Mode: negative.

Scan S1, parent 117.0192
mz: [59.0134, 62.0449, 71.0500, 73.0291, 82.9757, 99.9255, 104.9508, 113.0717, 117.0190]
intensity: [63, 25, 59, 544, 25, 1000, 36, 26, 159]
Composition C4H5O4-; not identified further. This scan alone may not settle the call. The spectrum may be mixed. Observed at 10.5 min. Collision energy 25.

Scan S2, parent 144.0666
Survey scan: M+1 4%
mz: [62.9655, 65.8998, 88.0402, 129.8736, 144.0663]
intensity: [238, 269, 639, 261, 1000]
Likely formula C6H11NO3 ([M-H]-, ion C6H10NO3-). Observed at 10.6 min. Collision energy 25.

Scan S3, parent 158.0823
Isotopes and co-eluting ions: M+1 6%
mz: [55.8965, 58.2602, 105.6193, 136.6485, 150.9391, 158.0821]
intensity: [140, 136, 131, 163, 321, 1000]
Ion formula probably C7H12NO3-. This scan alone may not settle the call. Observed at 10.6 min. Collision energy 25.

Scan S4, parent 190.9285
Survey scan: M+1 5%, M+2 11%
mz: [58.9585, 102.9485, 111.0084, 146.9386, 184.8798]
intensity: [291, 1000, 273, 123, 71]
Reads as inorganic or metal-containing ion. (p = 0.65). Observed at 10.8 min. Collision energy 25.

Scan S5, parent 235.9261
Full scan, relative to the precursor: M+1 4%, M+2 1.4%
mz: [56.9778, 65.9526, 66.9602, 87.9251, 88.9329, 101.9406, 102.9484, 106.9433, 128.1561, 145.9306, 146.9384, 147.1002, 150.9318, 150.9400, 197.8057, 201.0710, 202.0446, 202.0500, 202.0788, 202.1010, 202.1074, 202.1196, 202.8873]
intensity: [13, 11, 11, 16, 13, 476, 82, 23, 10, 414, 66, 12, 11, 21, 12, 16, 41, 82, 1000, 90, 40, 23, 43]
Reads as inorganic or metal-containing ion. (p = 0.80). Observed at 10.9 min. Collision energy 25.

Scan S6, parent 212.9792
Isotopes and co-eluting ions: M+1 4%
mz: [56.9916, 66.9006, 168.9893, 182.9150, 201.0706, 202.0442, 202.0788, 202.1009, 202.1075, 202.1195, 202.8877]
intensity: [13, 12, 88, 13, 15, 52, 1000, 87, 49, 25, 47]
Composition C4F7O2-; not identified further. Much of the strong signal is not assigned to this ion. Observed at 11.0 min. Collision energy 25.

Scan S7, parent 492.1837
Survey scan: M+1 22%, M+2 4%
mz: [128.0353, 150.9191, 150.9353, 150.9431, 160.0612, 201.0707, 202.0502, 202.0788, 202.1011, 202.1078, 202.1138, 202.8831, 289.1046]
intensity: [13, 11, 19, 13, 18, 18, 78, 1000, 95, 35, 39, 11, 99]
Tentative formulas, best first: C20H34N3O7S2- (85% of fragment height). Observed at 11.0 min. Collision energy 25.

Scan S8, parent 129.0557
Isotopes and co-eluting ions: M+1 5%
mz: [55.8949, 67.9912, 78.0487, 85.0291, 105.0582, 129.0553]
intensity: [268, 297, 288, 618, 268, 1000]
Likely formula C6H10O3 ([M-H]-, ion C6H9O3-). (p = 0.78). Observed at 11.1 min. Collision energy 25.
Peak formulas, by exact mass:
67.9912 = C3O2-•
85.0291 = C4H5O2- (C2H4O lost)
129.0553 = C6H9O3- precursor
Chance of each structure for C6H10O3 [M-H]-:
2-Oxohexanoic acid, CCCCC(=O)C(=O)O (34%)
4-hydroxy-2-methylidenepentanoic acid, C=C(CC(C)O)C(=O)O (4%)
something else (62%)

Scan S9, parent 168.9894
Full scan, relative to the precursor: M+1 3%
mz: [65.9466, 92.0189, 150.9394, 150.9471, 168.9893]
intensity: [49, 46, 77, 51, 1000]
Reads as inorganic or metal-containing ion. (p = 0.65). Observed at 11.1 min. Collision energy 25.

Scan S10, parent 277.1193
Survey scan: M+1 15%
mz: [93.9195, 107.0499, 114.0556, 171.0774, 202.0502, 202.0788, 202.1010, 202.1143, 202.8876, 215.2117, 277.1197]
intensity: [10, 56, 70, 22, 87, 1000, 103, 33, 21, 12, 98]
No confident match or formula. Observed at 11.2 min. Collision energy 25.

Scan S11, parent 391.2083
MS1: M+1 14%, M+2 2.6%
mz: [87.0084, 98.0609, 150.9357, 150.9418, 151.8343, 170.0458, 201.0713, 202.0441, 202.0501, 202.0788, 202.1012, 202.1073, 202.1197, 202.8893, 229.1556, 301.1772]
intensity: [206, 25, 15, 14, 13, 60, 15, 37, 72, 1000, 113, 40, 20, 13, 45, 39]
Unassigned. Observed at 11.3 min. Collision energy 25.

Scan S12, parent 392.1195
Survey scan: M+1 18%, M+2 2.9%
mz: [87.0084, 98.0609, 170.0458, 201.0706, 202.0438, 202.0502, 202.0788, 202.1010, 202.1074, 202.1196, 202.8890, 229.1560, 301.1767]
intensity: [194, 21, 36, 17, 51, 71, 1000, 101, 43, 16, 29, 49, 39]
Tentative formulas, best first: C16H21ClF2N3O4- (84% of fragment height). The first would be C16H22ClF2N3O4 as [M-H]-. Assuming C16H21ClF2N3O4-: fragments: 229.1560 C11H21N2O3-, 202.0502 C11H8NO3-, 87.0084 C3H3O3-. Observed at 11.3 min. Collision energy 25.

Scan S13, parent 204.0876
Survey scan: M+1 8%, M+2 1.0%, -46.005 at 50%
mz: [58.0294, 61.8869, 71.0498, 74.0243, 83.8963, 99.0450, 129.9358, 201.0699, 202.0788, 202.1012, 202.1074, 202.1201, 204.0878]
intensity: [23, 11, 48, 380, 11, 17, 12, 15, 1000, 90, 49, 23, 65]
Ion formula probably C8H14NO5-. Much of the strong signal is not assigned to this ion. Observed at 11.3 min. Collision energy 25.

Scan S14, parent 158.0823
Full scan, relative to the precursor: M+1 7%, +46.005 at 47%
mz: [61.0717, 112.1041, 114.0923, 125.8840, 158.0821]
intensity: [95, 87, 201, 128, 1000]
Likely formula C7H13NO3 ([M-H]-, ion C7H12NO3-). Observed at 11.4 min. Collision energy 25.

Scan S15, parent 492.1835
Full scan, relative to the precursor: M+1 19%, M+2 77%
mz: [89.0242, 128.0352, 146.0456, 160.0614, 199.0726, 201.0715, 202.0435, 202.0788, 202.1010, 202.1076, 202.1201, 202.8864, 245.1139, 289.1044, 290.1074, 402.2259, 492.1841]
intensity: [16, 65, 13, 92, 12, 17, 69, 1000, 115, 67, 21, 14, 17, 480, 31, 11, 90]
Mass differences fit C8H13NO5 to 289.1044. Observed at 11.5 min. Collision energy 25.

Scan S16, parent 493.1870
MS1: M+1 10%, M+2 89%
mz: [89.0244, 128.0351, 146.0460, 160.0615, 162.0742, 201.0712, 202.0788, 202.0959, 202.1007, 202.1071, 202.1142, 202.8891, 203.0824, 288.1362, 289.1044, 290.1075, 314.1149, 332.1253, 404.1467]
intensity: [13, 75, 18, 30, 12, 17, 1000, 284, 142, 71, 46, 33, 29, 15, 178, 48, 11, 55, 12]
Unknown. Observed at 11.5 min. Collision energy 25.

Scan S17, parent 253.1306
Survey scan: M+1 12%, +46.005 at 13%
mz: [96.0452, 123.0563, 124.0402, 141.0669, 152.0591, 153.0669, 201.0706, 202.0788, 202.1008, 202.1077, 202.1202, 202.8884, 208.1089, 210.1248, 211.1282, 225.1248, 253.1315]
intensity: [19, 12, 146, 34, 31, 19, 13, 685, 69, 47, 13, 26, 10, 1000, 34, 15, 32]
Mass differences fit HNCO to 210.1248. Observed at 11.6 min. Collision energy 25.

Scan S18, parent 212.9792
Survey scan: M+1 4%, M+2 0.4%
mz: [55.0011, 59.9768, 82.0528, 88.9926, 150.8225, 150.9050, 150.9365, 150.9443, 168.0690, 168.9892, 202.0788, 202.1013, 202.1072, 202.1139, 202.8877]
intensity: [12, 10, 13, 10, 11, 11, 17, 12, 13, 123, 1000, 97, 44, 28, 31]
Composition C4F7O2-; not identified further. Much of the strong signal is not assigned to this ion. Observed at 11.6 min. Collision energy 25.

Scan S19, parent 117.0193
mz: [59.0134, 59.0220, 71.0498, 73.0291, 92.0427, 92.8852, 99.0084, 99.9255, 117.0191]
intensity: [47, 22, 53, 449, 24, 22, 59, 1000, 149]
Likely formula C4H6O4 ([M-H]-, ion C4H5O4-). The spectrum may be mixed. Observed at 11.6 min. Collision energy 25.

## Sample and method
Source: Homo sapiens
Acquired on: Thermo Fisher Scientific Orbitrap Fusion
Clinical group: maternal vitamin D deficient (25-D <20 ng/mL)
Material: infant stool
Extract: methanol
Sample metadata: vitamin d status: Low; chromatography: Reversed phase; Phenomenex Luna C18 (100 mm x 1 mm, 3-micron, 100 angstrom Pore)
Project: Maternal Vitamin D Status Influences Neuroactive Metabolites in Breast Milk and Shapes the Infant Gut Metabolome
